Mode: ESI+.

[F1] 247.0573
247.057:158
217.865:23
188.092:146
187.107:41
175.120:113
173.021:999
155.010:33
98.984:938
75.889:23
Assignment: Tentatively glycero-3-phospho-(1'-glycerol), O=P(O)(OCC(O)CO)OCC(O)CO (C6H15O8P, [M+H]+). (p = 0.59).
Peaks: 98.984 H4O4P+ | 173.021 C3H10O6P+ (C3H6O2 lost) | 247.057 C6H16O8P+ precursor
Chance of each structure for C6H15O8P [M+H]+: 0.59 glycero-3-phospho-(1'-glycerol), O=P(O)(OCC(O)CO)OCC(O)CO | 0.14 bis(1,3-dihydroxypropan-2-yl) hydrogen phosphate, O=P(O)(OC(CO)CO)OC(CO)CO | 0.07 O=P(O)(OCC(O)CO)OC(CO)CO | 0.20 none of these

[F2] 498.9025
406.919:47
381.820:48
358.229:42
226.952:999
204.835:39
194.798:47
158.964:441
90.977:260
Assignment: Likely salt cluster ion: C7H3O10F6Na6+. (p = 0.96).

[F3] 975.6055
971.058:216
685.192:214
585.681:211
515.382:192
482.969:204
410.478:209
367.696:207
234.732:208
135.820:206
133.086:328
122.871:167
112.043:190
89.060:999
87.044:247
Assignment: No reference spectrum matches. No formula scored well. Fragments with one fitting formula: 133.086 C6H13O3+, 89.060 C4H9O2+, 87.044 C4H7O2+. Possible markers: 133.086 (polyethylene glycol unit), 89.060 (polyethylene glycol unit).

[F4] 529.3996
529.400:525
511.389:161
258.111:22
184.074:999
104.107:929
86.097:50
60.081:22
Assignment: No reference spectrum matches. Tentative formulas, best first: C32H53N2O4+ (score 0.57, explains 95%). The first would be C32H52N2O4 as [M+H]+. Assuming C32H53N2O4+: assigned ions: 511.389 C32H51N2O3+, 104.107 C5H14NO+, 86.097 C5H12N+. Precursor loses H2O to 511.389.

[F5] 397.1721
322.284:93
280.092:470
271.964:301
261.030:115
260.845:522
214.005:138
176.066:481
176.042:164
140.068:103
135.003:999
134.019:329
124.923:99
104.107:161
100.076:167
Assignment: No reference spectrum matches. No formula scored well. Fragments with one fitting formula: 104.107 C5H14NO+, 100.076 C5H10NO+. Possible markers: 104.107 (choline).

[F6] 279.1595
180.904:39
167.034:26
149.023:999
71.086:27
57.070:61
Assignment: Tentatively MEHP, CCCCC(CC)COC(=O)c1ccccc1C(=O)O (C16H22O4, [M+H]+). (p = 0.66).
Peaks: 57.070 C4H9+ | 149.023 C8H5O3+
Chance of each structure for C16H22O4 [M+H]+: 0.66 MEHP, CCCCC(CC)COC(=O)c1ccccc1C(=O)O | 0.04 Octyl hydrogen phthalate, CCCCCCCCOC(=O)c1ccccc1C(=O)O | 0.30 none of these

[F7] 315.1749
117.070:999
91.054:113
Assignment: Tentative composition C23H23O+. (p = 0.78).
Peaks: 91.054 C7H7+ | 117.070 C9H9+

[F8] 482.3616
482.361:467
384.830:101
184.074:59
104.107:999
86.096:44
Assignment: C24H53NO6P+; most likely C24H52NO6P as [M+H]+. No structure assigned. Likely class: Glycerophospholipids. (p = 0.92).
Peaks: 86.096 C5H12N+ | 104.107 C5H14NO+ | 184.074 C5H15NO4P+ | 482.361 C24H53NO6P+ precursor

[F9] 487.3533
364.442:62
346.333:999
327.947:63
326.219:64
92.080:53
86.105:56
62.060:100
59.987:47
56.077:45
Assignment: Tentative composition C29H47N2O4+. (p = 0.66).
Peaks: 62.060 C2H8NO+ | 346.333 C23H42N2+•

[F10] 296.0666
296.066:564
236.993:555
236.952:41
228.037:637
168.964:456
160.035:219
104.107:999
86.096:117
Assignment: Likely Glycero-3-phosphocholine, C[N+](C)(C)CCOP(=O)([O-])OCC(O)CO (C8H20NO6P, [M+K]+). Another ion of the same compound would help confirm this. (p = 0.83).
Peaks: 86.096 C5H12N+ | 104.107 C5H14NO+ choline | 236.993 C5H11KO6P+ (piece *CCOP(=O)([O-])OCC(O)CO) | 296.066 C8H20KNO6P+ precursor

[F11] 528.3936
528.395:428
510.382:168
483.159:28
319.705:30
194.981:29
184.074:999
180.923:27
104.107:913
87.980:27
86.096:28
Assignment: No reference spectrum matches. No formula scored well. Precursor loses H2O to 510.382. Fragments with one fitting formula: 104.107 C5H14NO+. Possible markers: 104.107 (choline).

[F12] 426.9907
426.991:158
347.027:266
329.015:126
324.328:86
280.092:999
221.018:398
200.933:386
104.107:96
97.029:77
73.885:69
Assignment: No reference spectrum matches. No formula scored well. Precursor loses H3PO4 to 329.015. Fragments with one fitting formula: 104.107 C5H14NO+, 97.029 C5H5O2+.

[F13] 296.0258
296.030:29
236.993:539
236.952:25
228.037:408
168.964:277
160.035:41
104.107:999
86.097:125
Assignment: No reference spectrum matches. No formula scored well. Fragments with one fitting formula: 86.097 C5H12N+.

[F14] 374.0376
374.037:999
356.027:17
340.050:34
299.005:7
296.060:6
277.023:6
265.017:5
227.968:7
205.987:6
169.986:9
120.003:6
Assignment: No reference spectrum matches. No formula scored well. Precursor loses H2O to 356.027, H2S to 340.050, C2H5NO2 to 299.005.

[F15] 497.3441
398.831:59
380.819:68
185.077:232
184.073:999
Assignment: The ion is C24H51NO7P+. Likely class: Glycerophospholipids. What was isolated is the M+1 isotope of that ion. (p = 0.94).

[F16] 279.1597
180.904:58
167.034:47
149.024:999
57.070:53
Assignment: Tentatively MEHP, CCCCC(CC)COC(=O)c1ccccc1C(=O)O (C16H22O4, [M+H]+). Likely class: Benzene and substituted derivatives. (p = 0.66).
Peaks: 57.070 C4H9+ | 149.024 C8H5O3+ | 167.034 C8H7O4+
Chance of each structure for C16H22O4 [M+H]+: 0.66 MEHP, CCCCC(CC)COC(=O)c1ccccc1C(=O)O | 0.04 Octyl hydrogen phthalate, CCCCCCCCOC(=O)c1ccccc1C(=O)O | 0.30 none of these

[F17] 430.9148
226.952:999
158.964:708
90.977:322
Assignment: Reads as inorganic or metal-containing ion. (p = 0.80).

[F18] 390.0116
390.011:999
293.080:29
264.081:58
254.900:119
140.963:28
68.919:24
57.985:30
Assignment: Reads as inorganic or metal-containing ion. (p = 0.65).

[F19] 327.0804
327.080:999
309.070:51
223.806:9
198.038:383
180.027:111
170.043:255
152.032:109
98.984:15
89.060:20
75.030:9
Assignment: Likely spaglumic acid, CC(=O)NC(CC(=O)O)C(=O)NC(CCC(=O)O)C(=O)O or a close isomer (C11H16N2O8, [M+Na]+). Likely class: Carboxylic acids and derivatives. (p = 0.83).
Peaks: 89.060 C4H9O2+ | 152.032 C5H7NNaO3+ | 170.043 C5H9NNaO4+ | 180.027 C6H7NNaO4+ | 198.038 C6H9NNaO5+ | 309.070 C11H14N2NaO7+ (H2O lost) | 327.080 C11H16N2NaO8+ precursor
Chance of each structure for C11H16N2O8 [M+Na]+: 0.83 spaglumic acid, CC(=O)NC(CC(=O)O)C(=O)NC(CCC(=O)O)C(=O)O | 0.09 CC(=O)NC(CC(=O)NC(CCC(=O)O)C(=O)O)C(=O)O | 0.08 none of these

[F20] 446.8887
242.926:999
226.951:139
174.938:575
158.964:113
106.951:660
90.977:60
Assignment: Reads as inorganic or metal-containing ion. (p = 0.80).

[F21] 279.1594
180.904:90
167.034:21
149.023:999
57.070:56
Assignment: Tentatively MEHP, CCCCC(CC)COC(=O)c1ccccc1C(=O)O (C16H22O4, [M+H]+). (p = 0.65).
Peaks: 57.070 C4H9+ | 149.023 C8H5O3+
Chance of each structure for C16H22O4 [M+H]+: 0.65 MEHP, CCCCC(CC)COC(=O)c1ccccc1C(=O)O | 0.04 Octyl hydrogen phthalate, CCCCCCCCOC(=O)c1ccccc1C(=O)O | 0.31 none of these

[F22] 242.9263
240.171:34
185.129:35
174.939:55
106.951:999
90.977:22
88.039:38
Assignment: Reads as inorganic or metal-containing ion. (p = 0.80).

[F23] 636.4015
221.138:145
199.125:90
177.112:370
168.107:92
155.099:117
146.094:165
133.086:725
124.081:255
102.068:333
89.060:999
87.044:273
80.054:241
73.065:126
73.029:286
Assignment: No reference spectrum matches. Tentative formulas, best first: C35H59NO7P+ (score 0.13, explains 86%). Fragments with one fitting formula: 133.086 C6H13O3+, 89.060 C4H9O2+, 87.044 C4H7O2+, 73.065 C4H9O+, 73.029 C3H5O2+. Possible markers: 133.086 (polyethylene glycol unit), 89.060 (polyethylene glycol unit).

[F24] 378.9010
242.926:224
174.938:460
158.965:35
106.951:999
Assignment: Reads as inorganic or metal-containing ion. (p = 0.80).

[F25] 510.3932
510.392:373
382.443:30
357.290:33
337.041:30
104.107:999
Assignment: Likely the lipid LPC O-18:0 (C26H56NO6P, [M+H]+). (p = 0.74).
Peaks: 104.107 C5H14NO+ | 510.392 C26H57NO6P+ precursor

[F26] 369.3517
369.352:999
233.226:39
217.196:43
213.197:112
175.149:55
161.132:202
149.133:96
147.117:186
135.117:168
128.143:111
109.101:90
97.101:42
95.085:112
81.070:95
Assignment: Tentatively Cholesterol, CC(C)CCCC(C)C1CCC2C3CC=C4CC(O)CCC4(C)C3CCC12C or a related isomer (C27H46O, [M+H-H2O]+). Likely class: Steroids and steroid derivatives. (p = 0.64).
Peaks: 81.070 C6H9+ | 95.085 C7H11+ | 97.101 C7H13+ | 109.101 C8H13+ | 135.117 C10H15+ | 147.117 C11H15+ | 149.133 C11H17+ | 161.132 C12H17+ | 175.149 C13H19+ | 217.196 C16H25+ | 233.226 C17H29+ | 369.352 C27H45+ precursor
Chance of each structure: 0.24 Cholesterol, CC(C)CCCC(C)C1CCC2C3CC=C4CC(O)CCC4(C)C3CCC12C as [M+H-H2O]+ | 0.07 5-beta-cholestan-3-beta,6-beta-diol, CC(C)CCCC(C)C1CCC2C3CC(O)C4CC(O)CCC4(C)C3CCC12C as [M+H-2H2O]+ | 0.05 5alpha-Hydroxycholesterol, CC(C)CCCC(C)C1CCC2C3CCC4(O)CC(O)CCC4(C)C3CCC12C as [M+H-2H2O]+ | 0.04 CCCCCCC(C)C1CCC2C3CC=C4CC(O)CCC4(C)C3CCC12C as [M+H-H2O]+ | 0.04 5beta-cholestane-3alpha,7alpha-diol, CC(C)CCCC(C)C1CCC2C3C(O)CC4CC(O)CCC4(C)C3CCC12C as [M+H-2H2O]+ | 0.56 none of these

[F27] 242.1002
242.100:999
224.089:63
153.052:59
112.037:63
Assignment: Likely pantothenic acid, CC(C)(CO)C(O)C(=O)NCCC(=O)O (C9H17NO5, [M+Na]+). (p = 0.85).
Peaks: 112.037 C3H7NNaO2+ | 153.052 C6H10NaO3+ (C3H7NO2 lost) | 224.089 C9H15NNaO4+ (H2O lost) | 242.100 C9H17NNaO5+ precursor
Chance of each structure for C9H17NO5 [M+Na]+: 0.85 pantothenic acid, CC(C)(CO)C(O)C(=O)NCCC(=O)O | 0.15 none of these

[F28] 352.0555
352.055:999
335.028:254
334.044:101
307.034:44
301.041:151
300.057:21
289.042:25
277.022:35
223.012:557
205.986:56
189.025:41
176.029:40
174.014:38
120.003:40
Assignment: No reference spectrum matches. Tentative formulas, best first: C12H19ClN3O3S2+ (score 0.29, explains 98%). Precursor loses NH3 to 335.028, H2O to 334.044, C5H7NO3 to 223.012.

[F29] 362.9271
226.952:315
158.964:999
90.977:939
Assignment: Likely salt cluster ion: C5H5O10Na6+. (p = 0.94).

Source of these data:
Source: Homo sapiens
Acquired on: Thermo Q Exactive Orbitrap
Preparation in this study: Monophasic extraction from cell plates with butanol-methanol 1:1; reversed-phase Acquity CSH C18 (100 x 2.1 mm, 1.7 um) LC, Thermo Q Exactive Orbitrap, positive mode.
Study design: Lipidomics of prostate cancer 22Rv1 cells comparing control with two CRISPR knockouts of THEM6, a gene linked to treatment resistance and lipid homeostasis. Each cell line was extracted in three biological replicates with three technical injections each.
Material: prostate cancer cells
Extract: butanol-methanol 1:1
Strain: 22Rv1
Genotype: wild type control
Data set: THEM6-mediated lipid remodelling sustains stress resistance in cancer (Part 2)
